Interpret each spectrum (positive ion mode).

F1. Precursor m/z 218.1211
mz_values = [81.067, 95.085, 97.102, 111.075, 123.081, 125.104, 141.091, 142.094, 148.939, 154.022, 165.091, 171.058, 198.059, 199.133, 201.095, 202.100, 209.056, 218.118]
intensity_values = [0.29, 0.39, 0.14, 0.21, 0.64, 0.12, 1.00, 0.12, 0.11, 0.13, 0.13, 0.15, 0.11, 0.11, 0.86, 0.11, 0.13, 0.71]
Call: Precursor loses NH3 to 201.095. Candidate ion formulas, none certain: C10H20NO2S+ (41% of fragment height). Top candidate: [M+H]+ of C10H19NO2S. If C10H20NO2S+: fragment formulas: 201.095 C10H17O2S+, 141.091 C8H13O2+, 123.081 C8H11O+, 97.102 C7H13+, 95.085 C7H11+. tR 243 s.

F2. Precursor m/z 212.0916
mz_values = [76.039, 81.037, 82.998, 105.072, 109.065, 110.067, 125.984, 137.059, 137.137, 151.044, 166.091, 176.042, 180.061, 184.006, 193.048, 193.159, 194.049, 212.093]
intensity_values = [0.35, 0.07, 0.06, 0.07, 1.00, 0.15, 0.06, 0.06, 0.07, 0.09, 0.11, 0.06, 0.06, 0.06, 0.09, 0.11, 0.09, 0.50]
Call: C10H14NO4+; most likely C10H13NO4 as [M+H]+. No structure assigned. Class: Carboxylic acids and derivatives. Confidence 0.80. tR 246 s.
Peak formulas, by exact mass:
76.039 = C2H6NO2+
109.065 = C7H9O+
137.059 = C8H9O2+ (loss of C2H5NO2)
212.093 = precursor

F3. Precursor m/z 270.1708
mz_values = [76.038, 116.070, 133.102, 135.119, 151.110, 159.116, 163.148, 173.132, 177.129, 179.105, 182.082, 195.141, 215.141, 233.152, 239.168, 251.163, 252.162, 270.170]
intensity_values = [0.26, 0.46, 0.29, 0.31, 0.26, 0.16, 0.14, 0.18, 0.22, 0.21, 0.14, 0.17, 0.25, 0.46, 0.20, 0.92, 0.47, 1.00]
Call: Best ion formula, uncertain: C14H24NO4+. tR 246 s.

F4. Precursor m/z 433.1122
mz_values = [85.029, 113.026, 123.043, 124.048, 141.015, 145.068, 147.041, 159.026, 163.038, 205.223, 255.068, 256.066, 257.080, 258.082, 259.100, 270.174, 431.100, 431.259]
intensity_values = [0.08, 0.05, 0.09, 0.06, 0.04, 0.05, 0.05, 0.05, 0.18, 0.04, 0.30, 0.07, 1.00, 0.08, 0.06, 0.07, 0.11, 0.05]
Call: Best ion formula, uncertain: C21H21O10+. Confidence 0.89. tR 246 s.
Peak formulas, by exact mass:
85.029 = C4H5O2+
163.038 = C9H7O3+
257.080 = C15H13O4+

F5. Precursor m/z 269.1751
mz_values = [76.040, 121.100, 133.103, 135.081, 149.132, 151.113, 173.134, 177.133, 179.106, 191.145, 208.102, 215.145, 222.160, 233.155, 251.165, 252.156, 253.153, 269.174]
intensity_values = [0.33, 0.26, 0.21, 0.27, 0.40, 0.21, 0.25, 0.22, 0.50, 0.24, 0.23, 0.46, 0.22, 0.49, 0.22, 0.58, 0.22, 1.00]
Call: The ion is C15H25O4+. tR 246 s.

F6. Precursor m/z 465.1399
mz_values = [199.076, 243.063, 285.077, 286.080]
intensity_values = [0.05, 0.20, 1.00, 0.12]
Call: C22H25O11+; most likely C22H24O11 as [M+H]+. No structure assigned. Confidence 0.80. tR 247 s.
Peak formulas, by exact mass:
199.076 = C13H11O2+
243.063 = C14H11O4+
285.077 = C16H13O5+

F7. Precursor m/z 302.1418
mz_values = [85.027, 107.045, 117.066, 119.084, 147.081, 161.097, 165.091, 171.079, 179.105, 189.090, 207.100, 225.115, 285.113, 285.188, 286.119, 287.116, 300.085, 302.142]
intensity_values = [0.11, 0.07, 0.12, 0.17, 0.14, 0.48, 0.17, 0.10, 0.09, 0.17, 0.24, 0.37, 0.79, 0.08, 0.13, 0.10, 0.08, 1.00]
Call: C14H24NO4S+; most likely C14H20O4S as [M+NH4]+. No structure assigned. This scan alone may not settle the call. Confidence 0.85. tR 247 s.
Peak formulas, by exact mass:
85.027 = C4H5O2+
147.081 = C10H11O+
161.097 = C11H13O+
165.091 = C10H13O2+
179.105 = C11H15O2+
189.090 = C12H13O2+
207.100 = C12H15O3+ (loss of C2H9NOS)
225.115 = C9H21O4S+ (loss of C5H3N)
285.113 = C14H21O4S+ (loss of NH3)
302.142 = precursor

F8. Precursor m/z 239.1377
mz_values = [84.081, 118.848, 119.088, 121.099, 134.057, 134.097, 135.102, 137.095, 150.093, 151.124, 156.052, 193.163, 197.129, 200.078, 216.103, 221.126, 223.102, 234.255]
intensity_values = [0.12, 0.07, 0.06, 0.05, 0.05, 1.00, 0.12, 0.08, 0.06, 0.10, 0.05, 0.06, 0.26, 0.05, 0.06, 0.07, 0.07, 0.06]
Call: Candidate ion formulas, none certain: C12H19N2O3+ (49% of fragment height). Top candidate: [M+H]+ of C12H18N2O3. If C12H19N2O3+: fragments: 197.129 C10H17N2O2+, 151.124 C9H15N2+, 137.095 C9H13O+, 134.097 C9H12N+, 84.081 C5H10N+. tR 248 s.

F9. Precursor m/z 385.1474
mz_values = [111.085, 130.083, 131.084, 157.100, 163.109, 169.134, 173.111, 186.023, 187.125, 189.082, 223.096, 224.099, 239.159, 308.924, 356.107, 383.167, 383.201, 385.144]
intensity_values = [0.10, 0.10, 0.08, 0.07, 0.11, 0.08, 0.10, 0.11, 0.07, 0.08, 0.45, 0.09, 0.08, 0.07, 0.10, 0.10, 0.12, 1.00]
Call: Precursor loses C6H10O5 to 223.096. tR 248 s.

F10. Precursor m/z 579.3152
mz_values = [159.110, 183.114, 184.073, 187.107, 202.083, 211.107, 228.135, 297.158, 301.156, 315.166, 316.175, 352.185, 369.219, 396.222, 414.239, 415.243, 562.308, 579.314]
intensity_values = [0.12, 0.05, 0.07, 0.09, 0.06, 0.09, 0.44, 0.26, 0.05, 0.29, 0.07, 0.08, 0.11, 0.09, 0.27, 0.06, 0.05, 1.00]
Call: Best ion formula, uncertain: C27H43N6O8+. Confidence 0.57. tR 248 s.
Peak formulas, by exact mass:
183.114 = C9H15N2O2+
184.073 = C7H10N3O3+
187.107 = C8H15N2O3+
202.083 = C7H12N3O4+
211.107 = C10H15N2O3+
228.135 = C10H18N3O3+
301.156 = C17H21N2O3+
315.166 = C13H23N4O5+
369.219 = C22H29N2O3+
396.222 = C18H30N5O5+
414.239 = C23H32N3O4+
579.314 = precursor
Chance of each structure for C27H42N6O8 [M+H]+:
CCC(N)C(=O)NC(C(=O)NC(CC(C)C)C(=O)NC(CC(N)=O)C(=O)NC(Cc1ccccc1)C(=O)O)C(C)O: 0.15
CCC(N)C(=O)NC(C(=O)NC(CCC(N)=O)C(=O)NC(C(=O)NC(Cc1ccccc1)C(=O)O)C(C)C)C(C)O (in silico): 0.03
CC(O)C(=O)NC(CCCCNC(=O)CNC(=O)CN)C(=O)NC(C(=O)NC(Cc1ccccc1)C(=O)O)C(C)C (in silico): 0.03
none of these: 0.79

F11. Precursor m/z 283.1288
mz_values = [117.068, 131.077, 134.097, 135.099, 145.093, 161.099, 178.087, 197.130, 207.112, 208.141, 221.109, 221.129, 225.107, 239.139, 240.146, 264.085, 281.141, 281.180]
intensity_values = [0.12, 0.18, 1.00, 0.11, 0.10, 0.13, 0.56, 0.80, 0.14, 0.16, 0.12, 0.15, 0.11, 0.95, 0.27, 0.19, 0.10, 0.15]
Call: Best ion formula, uncertain: C13H19N2O5+. Confidence 0.54. tR 249 s.
Peak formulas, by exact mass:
134.097 = C9H12N+
178.087 = C10H12NO2+
207.112 = C11H15N2O2+ (loss of C2H4O3)
221.129 = C12H17N2O2+ (loss of CH2O3)
239.139 = C12H19N2O3+ (loss of CO2)

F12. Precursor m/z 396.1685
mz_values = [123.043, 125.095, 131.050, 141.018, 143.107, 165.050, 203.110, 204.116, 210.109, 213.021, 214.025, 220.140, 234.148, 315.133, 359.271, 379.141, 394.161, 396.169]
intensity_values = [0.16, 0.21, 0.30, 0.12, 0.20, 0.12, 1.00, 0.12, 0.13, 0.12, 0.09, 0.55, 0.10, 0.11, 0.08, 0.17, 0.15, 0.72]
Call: Precursor loses NH3 to 379.141. tR 249 s.

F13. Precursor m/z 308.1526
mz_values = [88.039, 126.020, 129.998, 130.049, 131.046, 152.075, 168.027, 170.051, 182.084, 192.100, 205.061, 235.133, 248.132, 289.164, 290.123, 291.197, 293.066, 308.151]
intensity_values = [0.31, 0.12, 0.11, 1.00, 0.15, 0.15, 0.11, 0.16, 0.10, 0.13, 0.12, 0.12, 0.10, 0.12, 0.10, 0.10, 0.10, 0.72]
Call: Low-mass fragments fit 88.039 C3H6NO2+. tR 253 s.

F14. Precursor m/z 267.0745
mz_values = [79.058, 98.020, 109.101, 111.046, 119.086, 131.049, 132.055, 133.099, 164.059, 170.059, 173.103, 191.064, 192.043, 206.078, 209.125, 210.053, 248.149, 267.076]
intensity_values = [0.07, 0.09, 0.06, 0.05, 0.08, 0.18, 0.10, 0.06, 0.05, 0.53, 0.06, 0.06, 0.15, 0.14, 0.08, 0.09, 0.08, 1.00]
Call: Best ion formula, uncertain: C13H12N2NaO3+. This ion alone may not settle the call. Confidence 0.73. tR 254 s.
Peak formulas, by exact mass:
119.086 = C9H11+
131.049 = C9H7O+
192.043 = C11H7NNaO+ (loss of C2H5NO2)
267.076 = precursor

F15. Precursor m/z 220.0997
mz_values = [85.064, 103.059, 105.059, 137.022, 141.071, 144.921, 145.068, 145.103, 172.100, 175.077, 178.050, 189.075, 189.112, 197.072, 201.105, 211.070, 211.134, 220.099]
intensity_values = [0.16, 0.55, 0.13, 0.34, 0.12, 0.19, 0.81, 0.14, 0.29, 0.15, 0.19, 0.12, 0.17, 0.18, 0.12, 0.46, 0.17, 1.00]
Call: Best ion formula, uncertain: C9H18NO3S+. tR 254 s.

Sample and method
Source: Mus musculus
Mass spectrometer: Bruker impact HD (Q-TOF)
Preparation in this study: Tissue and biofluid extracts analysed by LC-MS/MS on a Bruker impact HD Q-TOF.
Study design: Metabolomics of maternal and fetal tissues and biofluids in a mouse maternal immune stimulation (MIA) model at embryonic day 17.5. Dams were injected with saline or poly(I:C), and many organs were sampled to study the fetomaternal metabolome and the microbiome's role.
Sample: material: urine; treatment: poly(I:C) (maternal immune stimulation); time: embryonic day 17.5
Project: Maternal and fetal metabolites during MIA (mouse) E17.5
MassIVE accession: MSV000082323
